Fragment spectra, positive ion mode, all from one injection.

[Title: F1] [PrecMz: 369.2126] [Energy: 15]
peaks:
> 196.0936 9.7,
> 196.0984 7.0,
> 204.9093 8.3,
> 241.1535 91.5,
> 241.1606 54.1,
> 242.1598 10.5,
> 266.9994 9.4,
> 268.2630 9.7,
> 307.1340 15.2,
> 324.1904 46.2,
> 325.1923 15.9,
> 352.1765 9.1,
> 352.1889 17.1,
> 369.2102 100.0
Mass differences fit NH3 to 352.1889. It comes off at 651 s.

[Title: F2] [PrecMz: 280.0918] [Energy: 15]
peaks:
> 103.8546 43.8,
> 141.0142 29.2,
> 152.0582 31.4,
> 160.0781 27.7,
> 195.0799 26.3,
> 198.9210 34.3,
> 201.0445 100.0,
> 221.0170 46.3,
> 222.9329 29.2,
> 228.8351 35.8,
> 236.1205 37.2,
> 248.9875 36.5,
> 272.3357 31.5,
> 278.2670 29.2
Tentative composition C8H20NNaO6P+. Much of the strong signal is not assigned to this ion. It comes off at 653 s.

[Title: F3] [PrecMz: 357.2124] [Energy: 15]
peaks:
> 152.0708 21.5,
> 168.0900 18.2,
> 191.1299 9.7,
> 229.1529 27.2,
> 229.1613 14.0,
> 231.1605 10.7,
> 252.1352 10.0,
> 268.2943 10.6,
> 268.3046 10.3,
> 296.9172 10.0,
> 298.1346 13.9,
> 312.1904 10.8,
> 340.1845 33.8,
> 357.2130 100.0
Tentative composition C16H29N4O5+. This scan alone may not settle the call. It comes off at 653 s.

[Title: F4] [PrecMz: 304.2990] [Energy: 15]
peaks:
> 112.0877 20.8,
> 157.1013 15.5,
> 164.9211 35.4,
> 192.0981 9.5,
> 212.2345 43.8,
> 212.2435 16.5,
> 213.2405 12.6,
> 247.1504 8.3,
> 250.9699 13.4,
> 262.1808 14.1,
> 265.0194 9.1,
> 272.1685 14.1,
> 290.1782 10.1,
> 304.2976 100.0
Not annotated. It comes off at 658 s.

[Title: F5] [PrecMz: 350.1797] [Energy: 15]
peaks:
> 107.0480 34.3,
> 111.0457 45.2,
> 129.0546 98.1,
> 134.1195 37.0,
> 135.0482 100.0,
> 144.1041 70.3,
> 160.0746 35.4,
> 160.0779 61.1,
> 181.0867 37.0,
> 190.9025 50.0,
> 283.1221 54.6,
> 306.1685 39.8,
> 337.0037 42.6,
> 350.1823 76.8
Tentative composition C15H28NO8+. This scan alone may not settle the call. Much of the strong signal is not assigned to this ion. It comes off at 658 s.

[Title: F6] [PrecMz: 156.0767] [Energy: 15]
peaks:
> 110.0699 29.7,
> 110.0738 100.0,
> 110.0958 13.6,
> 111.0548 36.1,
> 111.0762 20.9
Mass differences fit CH3NO to 111.0548. Likely formula C6H9N3O2 ([M+H]+, ion C6H10N3O2+). It comes off at 659 s.

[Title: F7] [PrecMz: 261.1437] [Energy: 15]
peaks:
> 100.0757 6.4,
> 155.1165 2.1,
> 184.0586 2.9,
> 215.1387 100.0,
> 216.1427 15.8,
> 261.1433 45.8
Mass differences fit CH2O2 to 215.1387. Peaks explained: 215.1387 C10H19N2O3+, 100.0757 C5H10NO+. Likely formula C11H20N2O5 ([M+H]+, ion C11H21N2O5+). Likely class: Carboxylic acids and derivatives. It comes off at 661 s.

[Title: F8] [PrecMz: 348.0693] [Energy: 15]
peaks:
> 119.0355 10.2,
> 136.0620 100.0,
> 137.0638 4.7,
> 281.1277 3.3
Fragments: 136.0620 C5H6N5+, 119.0355 C5H3N4+. [M+H]+ of C10H14N5O7P; probably adenosine 5'-monophosphate, Nc1ncnc2c1ncn2C1OC(COP(=O)(O)O)C(O)C1O or a near isomer. It comes off at 667 s.
Possible structures for C10H14N5O7P [M+H]+ (probability): adenosine 5'-monophosphate, Nc1ncnc2c1ncn2C1OC(COP(=O)(O)O)C(O)C1O: 30% | 3'-AMP, Nc1ncnc2c1ncn2C1OC(CO)C(OP(=O)(O)O)C1O: 5% | 2'-Adenylic acid, Nc1ncnc2c1ncn2C1OC(CO)C(O)C1OP(=O)(O)O: 4% | none of these: 61%

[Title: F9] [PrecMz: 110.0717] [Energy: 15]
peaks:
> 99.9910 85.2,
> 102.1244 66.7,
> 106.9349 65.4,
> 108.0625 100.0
Tentative composition C5H8N3+. May be an in-source fragment. Much of the strong signal is not assigned to this ion. It comes off at 669 s.

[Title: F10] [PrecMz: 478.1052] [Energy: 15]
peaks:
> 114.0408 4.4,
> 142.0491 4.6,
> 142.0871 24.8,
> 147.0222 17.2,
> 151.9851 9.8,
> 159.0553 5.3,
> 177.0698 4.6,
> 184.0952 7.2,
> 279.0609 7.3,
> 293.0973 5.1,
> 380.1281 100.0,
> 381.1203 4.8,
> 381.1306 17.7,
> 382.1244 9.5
Mass differences fit H3PO4 to 380.1281. Fragments with one fitting formula: 142.0871 C7H12NO2+. It comes off at 676 s.

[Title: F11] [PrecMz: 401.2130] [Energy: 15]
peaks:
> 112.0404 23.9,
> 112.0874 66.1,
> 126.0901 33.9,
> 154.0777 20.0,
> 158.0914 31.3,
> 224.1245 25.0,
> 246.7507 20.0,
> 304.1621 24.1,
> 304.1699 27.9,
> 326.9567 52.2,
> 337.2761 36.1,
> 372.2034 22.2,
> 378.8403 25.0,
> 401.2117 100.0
Fragments with one fitting formula: 112.0404 C5H6NO2+. It comes off at 678 s.

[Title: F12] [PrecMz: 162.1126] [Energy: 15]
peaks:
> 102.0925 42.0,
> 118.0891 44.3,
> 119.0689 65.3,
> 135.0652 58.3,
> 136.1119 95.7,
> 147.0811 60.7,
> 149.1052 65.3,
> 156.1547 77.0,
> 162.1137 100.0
Mass differences fit C2H4O2 to 102.0925. Ion formula C7H16NO3+; adduct and structure open. This scan alone may not settle the call. Much of the strong signal is not assigned to this ion. It comes off at 681 s.

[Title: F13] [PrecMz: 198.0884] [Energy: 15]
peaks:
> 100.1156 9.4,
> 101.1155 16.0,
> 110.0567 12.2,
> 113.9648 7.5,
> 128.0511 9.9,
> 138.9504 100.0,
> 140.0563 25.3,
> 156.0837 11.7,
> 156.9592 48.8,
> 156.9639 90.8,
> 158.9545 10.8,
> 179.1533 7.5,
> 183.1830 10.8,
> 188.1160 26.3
Reads as inorganic or metal-containing ion. This scan alone may not settle the call. It comes off at 683 s.

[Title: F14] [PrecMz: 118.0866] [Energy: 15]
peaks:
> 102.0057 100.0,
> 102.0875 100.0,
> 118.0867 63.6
Tentative composition C5H12NO2+. May be an in-source fragment. Much of the strong signal is not assigned to this ion. It comes off at 683 s.

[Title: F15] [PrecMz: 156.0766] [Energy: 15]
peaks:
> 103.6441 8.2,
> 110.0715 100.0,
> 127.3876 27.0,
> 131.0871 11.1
Mass differences fit CH2O2 to 110.0715. Likely formula C6H9N3O2 ([M+H]+, ion C6H10N3O2+). This scan alone may not settle the call. It comes off at 690 s.
Possible structures for C6H9N3O2 [M+H]+ (probability): histidine, NC(Cc1c[nH]cn1)C(=O)O: 30% | none of these: 70%

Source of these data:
Acquired on: Waters SYNAPT G2-S
